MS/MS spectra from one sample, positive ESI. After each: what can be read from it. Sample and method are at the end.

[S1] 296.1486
225.074; 281 <C15H13S+ loss of C4H9N>
223.056; 660 <C15H11S+ loss of C4H11N>
222.048; 389
221.042; 999
218.108; 794
217.100; 748 <C17H13+ loss of C2H9NS>
210.050; 265
203.085; 960 <C16H11+ loss of C3H11NS>
202.076; 489
192.092; 271
178.076; 491
165.070; 271 <C13H9+>
147.026; 270 <C9H7S+>
117.069; 288 <C9H9+>
Interpretation: Ion formula C19H22NS+; adduct and structure open. tR 4.1 min.

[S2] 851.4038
808.020; 121
807.989; 166
659.055; 67
649.226; 67
472.962; 62
438.194; 375
437.194; 999
437.125; 58
403.863; 60
287.186; 59 <C15H27O5+>
269.059; 79
227.928; 71
214.108; 60
132.042; 60
Interpretation: Tentative composition C48H60NaO12+. This scan alone may not settle the call. tR 5.3 min.

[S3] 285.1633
197.119; 77
174.043; 140
173.037; 999 <C7H10O3P+>
155.026; 106
147.115; 179 <C11H15+>
132.094; 187
131.085; 78 <C10H11+>
118.071; 83
107.085; 86 <C8H11+>
105.065; 86
104.056; 93
96.090; 90
96.053; 77
95.051; 228
Interpretation: Likely formula C15H25O3P ([M+H]+, ion C15H26O3P+). Likely class: Benzene and substituted derivatives. This scan alone may not settle the call. tR 5.9 min.

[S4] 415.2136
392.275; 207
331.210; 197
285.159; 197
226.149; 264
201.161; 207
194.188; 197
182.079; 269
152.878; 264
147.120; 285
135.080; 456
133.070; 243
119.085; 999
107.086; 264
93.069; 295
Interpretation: Tentative composition C22H32NaO6+. This scan alone may not settle the call. tR 5.2 min.

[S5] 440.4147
440.411; 171 <C27H54NO3+ precursor>
341.229; 100
340.324; 719 <C21H42NO2+>
285.267; 116
284.267; 233
283.262; 999 <C18H35O2+>
282.273; 130
185.214; 100
162.949; 98
146.125; 112
128.952; 107
128.101; 98
123.114; 112
102.094; 224
Interpretation: Tentative composition C27H54NO3+. This scan alone may not settle the call. tR 6.0 min.
Possible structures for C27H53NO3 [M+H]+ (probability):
- CCCCCCCCCCCCCCCC(=O)OCCN1C(C)(C)CC(O)CC1(C)C (in silico), p=0.11
- not listed, p=0.89

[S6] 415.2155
372.044; 51
345.191; 51
285.173; 68
151.070; 108
135.081; 113 <C9H11O+>
134.066; 151
133.064; 999 <C9H9O+>
120.089; 82
119.086; 103 <C9H11+>
113.062; 104
107.077; 68
105.071; 129 <C8H9+>
105.039; 77
103.057; 107
Interpretation: Tentative composition C24H31O6+. This scan alone may not settle the call. tR 5.5 min.

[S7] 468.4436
468.444; 180 <C29H58NO3+ precursor>
370.362; 49
369.353; 191
368.351; 728 <C23H46NO2+>
329.333; 35
328.321; 134 <C20H42NO2+>
313.302; 39
312.297; 284
311.294; 999 <C20H39O2+>
184.168; 35
128.109; 31
109.104; 38
103.092; 45
102.092; 316 <C5H12NO+>
Interpretation: Tentatively CCCCCCCCCCCCCCCCCC(=O)OCCN1C(C)(C)CC(O)CC1(C)C or a related isomer (C29H57NO3, [M+H]+). Likely class: Fatty Acyls. tR 6.4 min.
Possible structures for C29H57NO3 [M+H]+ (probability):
- CCCCCCCCCCCCCCCCCC(=O)OCCN1C(C)(C)CC(O)CC1(C)C, p=0.61
- not listed, p=0.39

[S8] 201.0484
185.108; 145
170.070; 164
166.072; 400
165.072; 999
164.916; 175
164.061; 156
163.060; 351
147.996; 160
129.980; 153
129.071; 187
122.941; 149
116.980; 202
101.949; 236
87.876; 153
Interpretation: Tentative composition C13H10Cl+. This scan alone may not settle the call. Much of the strong signal is not assigned to this ion. tR 4.8 min.

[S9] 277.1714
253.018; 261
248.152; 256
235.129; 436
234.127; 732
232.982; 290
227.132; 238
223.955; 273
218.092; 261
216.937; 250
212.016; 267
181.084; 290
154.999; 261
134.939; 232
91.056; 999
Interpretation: Tentative composition C19H21N2+. Much of the strong signal is not assigned to this ion. tR 3.5 min.

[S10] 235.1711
219.135; 249 <C14H19O2+ loss of CH4>
180.109; 96
179.106; 999 <C11H15O2+ loss of C4H8>
178.092; 92
177.091; 145 <C11H13O2+ loss of C4H10>
163.076; 123 <C10H11O2+ loss of C5H12>
135.079; 137 <C9H11O+>
135.041; 139
128.986; 93
123.042; 133 <C7H7O2+>
115.057; 101
107.049; 148 <C7H7O+>
105.072; 82
95.057; 98
Interpretation: Tentative composition C15H23O2+. tR 5.8 min.

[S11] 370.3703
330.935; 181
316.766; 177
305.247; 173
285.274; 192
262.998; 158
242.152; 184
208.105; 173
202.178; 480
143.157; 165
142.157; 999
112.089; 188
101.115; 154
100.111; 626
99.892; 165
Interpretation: Tentative composition C23H48NO2+. This scan alone may not settle the call. Much of the strong signal is not assigned to this ion. tR 6.0 min.

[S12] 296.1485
225.075; 283 <C15H13S+ loss of C4H9N>
223.057; 999 <C15H11S+ loss of C4H11N>
221.040; 306
218.108; 754
217.101; 558 <C17H13+ loss of C2H9NS>
204.092; 269
203.082; 439
191.085; 266 <C15H11+>
179.080; 214
178.078; 475
165.068; 169 <C13H9+>
149.025; 187
123.029; 231
117.069; 239 <C9H9+>
Interpretation: [M+H]+ of C19H21NS; best candidate, uncertain: Dosulepin, CN(C)CCC=C1c2ccccc2CSc2ccccc21. tR 3.7 min.
Possible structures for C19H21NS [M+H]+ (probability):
- Dosulepin, CN(C)CCC=C1c2ccccc2CSc2ccccc21, p=0.61
- not listed, p=0.39

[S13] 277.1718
248.138; 122
236.138; 118
235.132; 291
234.940; 189
234.128; 999 <C17H16N+ loss of C2H5N>
220.126; 145
218.089; 113
217.940; 120
178.076; 118
161.049; 110
156.075; 154
135.926; 137
130.064; 164 <C9H8N+>
91.054; 509 <C7H7+>
Interpretation: Tentative composition C19H21N2+. Likely class: Indoles and derivatives. tR 3.8 min.

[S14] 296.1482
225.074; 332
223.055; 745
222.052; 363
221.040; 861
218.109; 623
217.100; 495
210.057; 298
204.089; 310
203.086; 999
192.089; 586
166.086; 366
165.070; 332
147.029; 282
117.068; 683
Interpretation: [M+H]+ of C19H21NS; best candidate, uncertain: Dosulepin, CN(C)CCC=C1c2ccccc2CSc2ccccc21. Much of the strong signal is not assigned to this ion. tR 3.6 min.

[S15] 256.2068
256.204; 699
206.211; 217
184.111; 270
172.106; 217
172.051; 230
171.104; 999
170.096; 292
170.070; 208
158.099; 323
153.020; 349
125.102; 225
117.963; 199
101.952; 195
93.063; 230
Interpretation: Tentative composition C18H26N+. Much of the strong signal is not assigned to this ion. tR 5.6 min.

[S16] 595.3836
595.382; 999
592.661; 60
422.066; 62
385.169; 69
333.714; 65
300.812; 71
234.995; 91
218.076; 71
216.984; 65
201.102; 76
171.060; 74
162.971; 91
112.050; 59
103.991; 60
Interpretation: Tentative composition C33H55O9+. This scan alone may not settle the call. tR 6.2 min.

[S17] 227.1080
210.129; 114
167.108; 133
167.084; 999 <C13H11+ loss of C2H4O2>
166.078; 856
165.068; 690 <C13H9+ loss of C2H6O2>
164.058; 123
152.060; 594
149.059; 154 <C9H9O2+ loss of C6H6>
128.058; 110
127.054; 108 <C10H7+>
121.064; 642 <C8H9O+>
101.952; 104
67.059; 110
55.036; 96
Interpretation: Ion formula C15H15O2+; adduct and structure open. This scan alone may not settle the call. tR 5.4 min.
Possible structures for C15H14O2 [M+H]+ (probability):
- Methyl diphenylacetate, COC(=O)C(c1ccccc1)c1ccccc1, p=0.12
- Pinosylvin methyl ether, COc1cc(O)cc(C=Cc2ccccc2)c1, p=0.03
- not listed, p=0.85

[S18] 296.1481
253.106; 258 <C17H17S+ loss of C2H5N>
235.061; 464
223.055; 999 <C15H11S+ loss of C4H11N>
222.048; 470
221.039; 604
218.108; 946
217.099; 641 <C17H13+ loss of C2H9NS>
203.082; 722
191.086; 274 <C15H11+>
179.080; 265
178.075; 405
165.070; 460 <C13H9+>
123.027; 274 <C7H7S+>
115.055; 411 <C9H7+>
Interpretation: [M+H]+ of C19H21NS; best candidate, uncertain: Dosulepin, CN(C)CCC=C1c2ccccc2CSc2ccccc21. tR 3.6 min.
Possible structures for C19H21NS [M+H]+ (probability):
- Dosulepin, CN(C)CCC=C1c2ccccc2CSc2ccccc21, p=0.61
- not listed, p=0.39

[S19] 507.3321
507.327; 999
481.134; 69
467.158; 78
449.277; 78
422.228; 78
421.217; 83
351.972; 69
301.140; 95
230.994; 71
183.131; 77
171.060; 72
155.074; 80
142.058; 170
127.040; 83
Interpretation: Tentative composition C29H47O7+. This scan alone may not settle the call. tR 6.2 min.

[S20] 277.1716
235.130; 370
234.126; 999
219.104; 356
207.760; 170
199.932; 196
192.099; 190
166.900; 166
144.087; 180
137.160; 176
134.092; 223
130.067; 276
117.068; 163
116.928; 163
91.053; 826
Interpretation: Tentative composition C19H21N2+. Much of the strong signal is not assigned to this ion. tR 3.7 min.

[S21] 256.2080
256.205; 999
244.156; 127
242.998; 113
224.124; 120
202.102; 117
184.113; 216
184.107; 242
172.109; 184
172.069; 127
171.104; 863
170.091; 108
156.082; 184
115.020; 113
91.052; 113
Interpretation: Tentative composition C18H26N+. This scan alone may not settle the call. tR 5.6 min.

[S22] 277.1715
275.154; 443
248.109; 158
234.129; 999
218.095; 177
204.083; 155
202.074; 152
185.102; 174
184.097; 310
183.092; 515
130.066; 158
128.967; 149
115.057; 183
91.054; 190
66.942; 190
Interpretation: Tentative composition C19H21N2+. tR 3.9 min.

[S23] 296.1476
236.062; 411
234.051; 400
223.057; 665 <C15H11S+ loss of C4H11N>
222.048; 325
221.043; 511
218.111; 999
217.102; 659
209.041; 251 <C14H9S+ loss of C5H13N>
204.089; 508
203.083; 668 <C16H11+ loss of C3H11NS>
178.078; 354
147.029; 382
123.028; 240 <C7H7S+>
115.057; 265 <C6H11S+>
Interpretation: [M+H]+ of C19H21NS; best candidate, uncertain: Dosulepin, CN(C)CCC=C1c2ccccc2CSc2ccccc21. tR 3.6 min.
Possible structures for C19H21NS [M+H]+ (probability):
- Dosulepin, CN(C)CCC=C1c2ccccc2CSc2ccccc21, p=0.61
- not listed, p=0.39

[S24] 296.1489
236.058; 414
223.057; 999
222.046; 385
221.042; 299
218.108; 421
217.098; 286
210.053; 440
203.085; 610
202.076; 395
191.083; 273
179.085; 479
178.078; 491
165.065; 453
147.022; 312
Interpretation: [M+H]+ of C19H21NS; best candidate, uncertain: Dosulepin, CN(C)CCC=C1c2ccccc2CSc2ccccc21. Much of the strong signal is not assigned to this ion. tR 3.5 min.

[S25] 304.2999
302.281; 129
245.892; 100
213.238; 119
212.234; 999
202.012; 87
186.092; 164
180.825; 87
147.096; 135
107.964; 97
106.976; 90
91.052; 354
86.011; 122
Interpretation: Tentative composition C21H38N+. This scan alone may not settle the call. Much of the strong signal is not assigned to this ion. tR 5.4 min.

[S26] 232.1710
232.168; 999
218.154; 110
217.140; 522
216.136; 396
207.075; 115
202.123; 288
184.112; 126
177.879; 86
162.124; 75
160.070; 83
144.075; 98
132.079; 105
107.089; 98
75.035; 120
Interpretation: Tentative composition C15H22NO+. This scan alone may not settle the call. tR 6.3 min.

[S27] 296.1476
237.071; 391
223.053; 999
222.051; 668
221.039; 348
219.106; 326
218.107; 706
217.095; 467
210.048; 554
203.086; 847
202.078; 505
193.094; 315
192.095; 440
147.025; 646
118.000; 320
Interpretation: Ion formula C19H22NS+; adduct and structure open. tR 3.4 min.

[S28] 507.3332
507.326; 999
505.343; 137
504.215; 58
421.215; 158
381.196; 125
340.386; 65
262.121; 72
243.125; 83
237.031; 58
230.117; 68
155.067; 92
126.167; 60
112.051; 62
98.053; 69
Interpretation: Tentative composition C29H47O7+. This scan alone may not settle the call. tR 6.2 min.

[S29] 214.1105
214.110; 167 <C11H12N5+ precursor>
198.089; 126
197.082; 306 <C11H9N4+ loss of NH3>
180.059; 134
170.072; 170 <C10H8N3+ loss of CH4N2>
155.054; 134
137.940; 86
124.048; 121
123.068; 158 <C5H7N4+ loss of C6H5N>
122.059; 999
121.052; 747 <C5H5N4+ loss of C6H7N>
108.057; 139 <C5H6N3+ (*c1ccc(=N)[nH]c1N)>
94.041; 129 <C4H4N3+>
93.056; 323
Interpretation: Likely phenazopyridine, N=c1ccc(N=Nc2ccccc2)c(N)[nH]1 (C11H11N5, [M+H]+). Likely class: Pyridines and derivatives. tR 3.6 min.
Possible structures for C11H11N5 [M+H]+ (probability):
- phenazopyridine, N=c1ccc(N=Nc2ccccc2)c(N)[nH]1, p=0.80
- not listed, p=0.20

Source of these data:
Mass spectrometer: maXis
Study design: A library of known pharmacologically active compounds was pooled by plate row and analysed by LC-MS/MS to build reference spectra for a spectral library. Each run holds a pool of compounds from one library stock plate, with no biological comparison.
Sample: dose: 10 µM; run type: standard; extract: methanol
Data set: NIH Pharmacologically Active Library
Accession: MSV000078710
